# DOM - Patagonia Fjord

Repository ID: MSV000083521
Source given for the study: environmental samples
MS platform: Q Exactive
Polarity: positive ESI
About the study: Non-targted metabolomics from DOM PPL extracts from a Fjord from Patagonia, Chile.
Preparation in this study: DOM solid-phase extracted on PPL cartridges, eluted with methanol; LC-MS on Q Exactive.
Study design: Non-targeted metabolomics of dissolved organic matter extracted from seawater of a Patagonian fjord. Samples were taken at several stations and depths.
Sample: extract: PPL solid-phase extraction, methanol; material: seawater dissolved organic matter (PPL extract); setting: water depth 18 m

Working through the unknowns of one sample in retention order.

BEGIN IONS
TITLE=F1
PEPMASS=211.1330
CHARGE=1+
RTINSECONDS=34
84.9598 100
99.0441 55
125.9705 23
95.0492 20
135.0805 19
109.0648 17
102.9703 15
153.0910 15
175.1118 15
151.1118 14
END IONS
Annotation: The ion is C12H19O3+.
Peak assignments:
175.1118: C12H15O+ (2 H2O lost)
153.0910: C9H13O2+ (C3H6O lost)
151.1118: C10H15O+ (C2H4O2 lost)
135.0805: C9H11O+ (C3H8O2 lost)
109.0648: C7H9O+
99.0441: C5H7O2+
95.0492: C6H7O+

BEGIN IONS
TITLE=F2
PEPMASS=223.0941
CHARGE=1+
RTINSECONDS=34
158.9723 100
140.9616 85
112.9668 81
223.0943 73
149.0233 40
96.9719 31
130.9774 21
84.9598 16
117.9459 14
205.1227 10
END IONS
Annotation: Tentative composition C10H16NaO4+. The call may need more than this one scan. Some main peaks are unassigned, so the spectrum may be mixed.

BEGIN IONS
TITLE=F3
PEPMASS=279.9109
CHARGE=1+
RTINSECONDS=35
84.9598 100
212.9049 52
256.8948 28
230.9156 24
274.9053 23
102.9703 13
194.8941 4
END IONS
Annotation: Likely inorganic or metal-containing ion.

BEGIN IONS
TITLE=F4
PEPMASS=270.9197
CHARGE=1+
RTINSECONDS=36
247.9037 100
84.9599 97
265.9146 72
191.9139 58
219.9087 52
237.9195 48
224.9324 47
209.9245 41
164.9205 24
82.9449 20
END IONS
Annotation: Likely inorganic or metal-containing ion.

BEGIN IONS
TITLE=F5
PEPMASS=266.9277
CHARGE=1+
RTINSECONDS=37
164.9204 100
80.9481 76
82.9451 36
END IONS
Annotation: Likely inorganic or metal-containing ion.

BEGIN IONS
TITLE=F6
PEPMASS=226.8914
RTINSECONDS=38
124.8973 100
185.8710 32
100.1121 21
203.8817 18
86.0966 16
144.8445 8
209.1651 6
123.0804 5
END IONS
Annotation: Unassigned.

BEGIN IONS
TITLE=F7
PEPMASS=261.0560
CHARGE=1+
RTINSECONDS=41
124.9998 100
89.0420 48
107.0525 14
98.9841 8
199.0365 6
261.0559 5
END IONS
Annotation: Ranked ion formulas (unconfirmed): C7H18O6PS+ (89% of fragment height); C9H18KO4S+ (89% of fragment height); C12H14NaO3S+ (89% of fragment height).

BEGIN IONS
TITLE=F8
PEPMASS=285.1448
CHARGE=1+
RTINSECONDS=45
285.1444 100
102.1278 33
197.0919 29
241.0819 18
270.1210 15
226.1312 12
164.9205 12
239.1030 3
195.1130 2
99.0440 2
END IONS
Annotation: [M+H]+ of C13H20N2O5; best candidate, uncertain: Palythene, CC=CNC1=C(OC)C(=NCC(=O)O)CC(O)(CO)C1. Class: Carboxylic acids and derivatives.
Possible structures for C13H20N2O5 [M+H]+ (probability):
Palythene, CC=CNC1=C(OC)C(=NCC(=O)O)CC(O)(CO)C1, p=0.68
none of these, p=0.32
Peak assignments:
285.1444: precursor
270.1210: C12H18N2O5+•
241.0819: C10H13N2O5+ (C3H8 lost)
239.1030: C11H15N2O4+ (C2H6O lost)
226.1312: C11H18N2O3+•
197.0919: C9H13N2O3+ (C4H8O2 lost)
195.1130: C10H15N2O2+ (C3H6O3 lost)
102.1278: C6H16N+
99.0440: C5H7O2+

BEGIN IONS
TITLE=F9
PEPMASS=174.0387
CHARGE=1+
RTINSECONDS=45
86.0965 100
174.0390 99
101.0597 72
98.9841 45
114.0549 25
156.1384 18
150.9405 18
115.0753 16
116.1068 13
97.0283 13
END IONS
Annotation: Tentative composition C5H5N5NaO+. This ion alone may not settle the call.

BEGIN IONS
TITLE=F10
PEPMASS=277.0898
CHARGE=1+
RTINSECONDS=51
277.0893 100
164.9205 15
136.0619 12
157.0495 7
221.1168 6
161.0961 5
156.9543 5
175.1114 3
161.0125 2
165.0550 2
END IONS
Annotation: Unknown.

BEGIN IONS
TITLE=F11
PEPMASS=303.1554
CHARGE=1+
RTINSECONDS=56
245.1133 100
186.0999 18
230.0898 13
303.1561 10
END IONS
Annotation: Tentative composition C13H23N2O6+.
Possible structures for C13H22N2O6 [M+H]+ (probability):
Palythinol, COC1=C(NCC(=O)O)CC(O)(CO)CC1=NC(C)CO, p=0.45
none of these, p=0.55
Peak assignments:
303.1561: precursor
245.1133: C10H17N2O5+ (C3H6O lost)
230.0898: C9H14N2O5+•

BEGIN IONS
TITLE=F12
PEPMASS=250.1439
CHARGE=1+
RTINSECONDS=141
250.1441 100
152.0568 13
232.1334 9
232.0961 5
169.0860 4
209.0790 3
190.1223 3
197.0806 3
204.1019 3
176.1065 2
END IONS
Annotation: The ion is C14H20NO3+.
Peak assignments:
250.1441: precursor
232.1334: C14H18NO2+ (H2O lost)
204.1019: C12H14NO2+ (C2H6O lost)
190.1223: C12H16NO+ (C2H4O2 lost)
176.1065: C11H14NO+ (C3H6O2 lost)
169.0860: C9H13O3+ (C5H7N lost)

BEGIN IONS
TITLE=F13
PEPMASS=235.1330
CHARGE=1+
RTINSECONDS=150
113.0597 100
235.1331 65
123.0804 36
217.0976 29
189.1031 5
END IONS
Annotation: C14H19O3+; most likely C14H18O3 as [M+H]+. No structure assigned.
Peak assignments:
235.1331: precursor
113.0597: C6H9O2+

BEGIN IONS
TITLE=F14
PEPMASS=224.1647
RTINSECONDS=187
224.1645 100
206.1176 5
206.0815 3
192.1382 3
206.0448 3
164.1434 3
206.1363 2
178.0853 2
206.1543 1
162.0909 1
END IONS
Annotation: Tentative composition C13H22NO2+.

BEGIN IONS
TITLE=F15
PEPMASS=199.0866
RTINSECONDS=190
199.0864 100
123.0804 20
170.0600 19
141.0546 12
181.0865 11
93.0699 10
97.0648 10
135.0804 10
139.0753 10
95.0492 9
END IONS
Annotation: C12H11N2O+; most likely C12H10N2O as [M+H]+. No structure assigned.

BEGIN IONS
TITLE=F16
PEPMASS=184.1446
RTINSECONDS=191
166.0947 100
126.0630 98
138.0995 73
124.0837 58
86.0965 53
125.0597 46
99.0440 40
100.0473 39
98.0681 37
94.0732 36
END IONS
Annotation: By mass alone: 86.0965 C5H12N+.

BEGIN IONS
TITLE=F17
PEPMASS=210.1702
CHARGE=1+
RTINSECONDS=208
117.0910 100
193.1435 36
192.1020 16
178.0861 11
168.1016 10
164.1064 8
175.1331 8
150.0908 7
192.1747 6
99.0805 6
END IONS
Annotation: C9H24NO4+; most likely C9H20O4 as [M+NH4]+. No structure assigned. Class: Organooxygen compounds. A better scan would help confirm this.
Peak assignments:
193.1435: C9H21O4+ (NH3 lost)
175.1331: C9H19O3+ (H2O + NH3 lost)
117.0910: C6H13O2+ (C3H11NO2 lost)
99.0805: C6H11O+

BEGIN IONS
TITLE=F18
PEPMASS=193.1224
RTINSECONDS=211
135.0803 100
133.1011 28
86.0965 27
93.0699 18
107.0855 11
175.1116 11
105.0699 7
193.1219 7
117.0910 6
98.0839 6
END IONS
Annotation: Losses from the precursor: H2O to 175.1116. By mass alone: 135.0803 C9H11O+, 107.0855 C8H11+, 105.0699 C8H9+, 93.0699 C7H9+, 86.0965 C5H12N+.

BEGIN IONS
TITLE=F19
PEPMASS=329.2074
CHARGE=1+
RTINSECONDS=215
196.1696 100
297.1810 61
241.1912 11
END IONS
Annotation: Ranked ion formulas (unconfirmed): C16H29N2O5+ (88% of fragment height). Top candidate: [M+H]+ of C16H28N2O5. Under C16H29N2O5+: fragments: 297.1810 C15H25N2O4+, 241.1912 C13H25N2O2+, 196.1696 C12H22NO+. Losses from the precursor: CH4O to 297.1810.

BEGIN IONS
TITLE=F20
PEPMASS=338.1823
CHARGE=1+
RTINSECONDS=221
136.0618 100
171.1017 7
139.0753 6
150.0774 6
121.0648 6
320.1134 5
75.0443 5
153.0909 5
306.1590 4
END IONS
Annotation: Ranked ion formulas (unconfirmed): C15H24N5O4+ (73% of fragment height). By mass alone: 171.1017 C9H15O3+, 150.0774 C6H8N5+, 139.0753 C8H11O2+, 136.0618 C5H6N5+, 121.0648 C8H9O+.

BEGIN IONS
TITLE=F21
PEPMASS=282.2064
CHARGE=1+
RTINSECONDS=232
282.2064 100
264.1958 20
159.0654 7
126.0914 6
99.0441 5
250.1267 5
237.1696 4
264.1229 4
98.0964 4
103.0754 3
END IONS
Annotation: C16H28NO3+; most likely C16H27NO3 as [M+H]+. No structure assigned.
Peak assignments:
282.2064: precursor
264.1958: C16H26NO2+ (H2O lost)
126.0914: C7H12NO+
103.0754: C5H11O2+
99.0441: C5H7O2+
98.0964: C6H12N+

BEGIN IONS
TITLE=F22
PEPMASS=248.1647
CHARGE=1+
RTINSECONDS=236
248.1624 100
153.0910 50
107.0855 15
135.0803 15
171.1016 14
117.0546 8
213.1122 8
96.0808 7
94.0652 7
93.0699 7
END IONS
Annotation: Ranked ion formulas (unconfirmed): C15H22NO2+ (74% of fragment height). Top candidate: [M+H]+ of C15H21NO2. Under C15H22NO2+: fragments: 153.0910 C9H13O2+, 135.0803 C9H11O+, 107.0855 C8H11+, 96.0808 C6H10N+, 94.0652 C6H8N+, 93.0699 C7H9+.

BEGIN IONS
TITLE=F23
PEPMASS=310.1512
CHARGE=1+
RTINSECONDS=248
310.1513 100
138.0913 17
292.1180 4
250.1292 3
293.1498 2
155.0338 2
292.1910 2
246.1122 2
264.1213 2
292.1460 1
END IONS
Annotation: Losses from the precursor: C2H4O2 to 250.1292. By mass alone: 138.0913 C8H12NO+.

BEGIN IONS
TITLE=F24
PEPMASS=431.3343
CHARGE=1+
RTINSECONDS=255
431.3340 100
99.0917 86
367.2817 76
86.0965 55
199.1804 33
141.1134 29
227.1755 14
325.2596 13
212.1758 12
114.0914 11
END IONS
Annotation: Tentative composition C20H43N6O4+.
Peak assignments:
431.3340: precursor
367.2817: C18H35N6O2+ (C2H8O2 lost)
325.2596: C17H33N4O2+
227.1755: C12H23N2O2+
212.1758: C11H22N3O+
199.1804: C11H23N2O+
141.1134: C6H13N4+
114.0914: C6H12NO+
99.0917: C5H11N2+
86.0965: C5H12N+

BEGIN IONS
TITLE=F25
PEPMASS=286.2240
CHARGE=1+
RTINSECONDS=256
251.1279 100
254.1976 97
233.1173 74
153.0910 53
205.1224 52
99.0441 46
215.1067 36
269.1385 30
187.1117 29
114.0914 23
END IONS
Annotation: Losses from the precursor: CH4O to 254.1976.

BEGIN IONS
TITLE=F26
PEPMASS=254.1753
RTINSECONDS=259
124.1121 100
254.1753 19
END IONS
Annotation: C14H24NO3+; most likely C14H23NO3 as [M+H]+. No structure assigned.
Peak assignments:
254.1753: precursor
124.1121: C8H14N+

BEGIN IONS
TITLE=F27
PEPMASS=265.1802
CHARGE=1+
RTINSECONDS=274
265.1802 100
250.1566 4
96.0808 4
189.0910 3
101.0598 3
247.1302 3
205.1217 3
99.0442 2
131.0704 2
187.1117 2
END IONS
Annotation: Tentative composition C16H25O3+.
Peak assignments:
265.1802: precursor
250.1566: C15H22O3+•
205.1217: C13H17O2+ (C3H8O lost)
187.1117: C13H15O+ (C3H10O2 lost)
131.0704: C6H11O3+
101.0598: C5H9O2+
99.0442: C5H7O2+

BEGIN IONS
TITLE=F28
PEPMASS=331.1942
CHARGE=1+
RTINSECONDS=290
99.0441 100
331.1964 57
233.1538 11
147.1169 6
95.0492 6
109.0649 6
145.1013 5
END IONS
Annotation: Ranked ion formulas (unconfirmed): C17H31O4S+ (100% of fragment height). Top candidate: [M+H]+ of C17H30O4S. Under C17H31O4S+: fragment formulas: 233.1538 C15H21O2+, 147.1169 C11H15+, 145.1013 C11H13+, 109.0649 C7H9O+, 99.0441 C5H7O2+, 95.0492 C6H7O+.

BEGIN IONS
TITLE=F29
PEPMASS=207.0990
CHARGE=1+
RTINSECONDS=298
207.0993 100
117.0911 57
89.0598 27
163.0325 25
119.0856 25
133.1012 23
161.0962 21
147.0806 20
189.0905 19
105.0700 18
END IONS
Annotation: C10H16NaO3+; most likely C10H16O3 as [M+Na]+. No structure assigned. A better scan would help confirm this.
Peak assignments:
207.0993: precursor
147.0806: C10H11O+ (H5NaO2 lost)
119.0856: C9H11+ (CH5NaO3 lost)
117.0911: C6H13O2+ (C4H3NaO lost)
105.0700: C8H9+
89.0598: C4H9O2+

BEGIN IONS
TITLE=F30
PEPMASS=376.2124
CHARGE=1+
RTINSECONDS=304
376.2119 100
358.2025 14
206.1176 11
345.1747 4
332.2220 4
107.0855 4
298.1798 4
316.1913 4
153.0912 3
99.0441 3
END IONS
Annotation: C21H30NO5+; most likely C21H29NO5 as [M+H]+. No structure assigned.
Possible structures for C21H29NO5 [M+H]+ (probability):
CCC1C2C(CCCN3C(C4CCC(=O)O4)CCC23)OC12C=C(C)C(=O)O2, p=0.22
none of these, p=0.78
Peak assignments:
376.2119: precursor
332.2220: C20H30NO3+ (CO2 lost)
316.1913: C19H26NO3+ (C2H4O2 lost)
298.1798: C19H24NO2+ (C2H6O3 lost)
206.1176: C12H16NO2+
153.0912: C9H13O2+
107.0855: C8H11+
99.0441: C5H7O2+

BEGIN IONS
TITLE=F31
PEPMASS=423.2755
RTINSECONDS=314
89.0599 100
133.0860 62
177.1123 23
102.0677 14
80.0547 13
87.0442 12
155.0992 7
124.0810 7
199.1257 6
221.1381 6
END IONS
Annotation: Ranked ion formulas (unconfirmed): C24H39O6+ (65% of fragment height). By mass alone: 89.0599 C4H9O2+, 87.0442 C4H7O2+.

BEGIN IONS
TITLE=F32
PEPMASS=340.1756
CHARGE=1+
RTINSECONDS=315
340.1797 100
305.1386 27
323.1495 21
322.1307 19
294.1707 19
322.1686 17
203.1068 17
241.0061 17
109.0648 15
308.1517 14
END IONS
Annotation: Losses from the precursor: NH3 to 323.1495, H2O + NH3 to 305.1386, CH2O2 to 294.1707. By mass alone: 109.0648 C7H9O+.

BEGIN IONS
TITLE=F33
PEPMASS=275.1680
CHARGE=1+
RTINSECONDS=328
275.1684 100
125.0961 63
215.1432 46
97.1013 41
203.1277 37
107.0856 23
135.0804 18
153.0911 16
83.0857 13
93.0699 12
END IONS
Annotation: By mass alone: 125.0961 C8H13O+, 97.1013 C7H13+, 83.0857 C6H11+.

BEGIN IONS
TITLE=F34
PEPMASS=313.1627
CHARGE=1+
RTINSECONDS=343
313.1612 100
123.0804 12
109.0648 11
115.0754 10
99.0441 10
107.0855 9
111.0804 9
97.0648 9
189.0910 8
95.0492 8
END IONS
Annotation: Tentative composition C14H26NaO6+. This ion alone may not settle the call.
Peak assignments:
313.1612: precursor
189.0910: C12H13O2+
115.0754: C6H11O2+
111.0804: C7H11O+
109.0648: C7H9O+
107.0855: C8H11+
99.0441: C5H7O2+
97.0648: C6H9O+
95.0492: C6H7O+
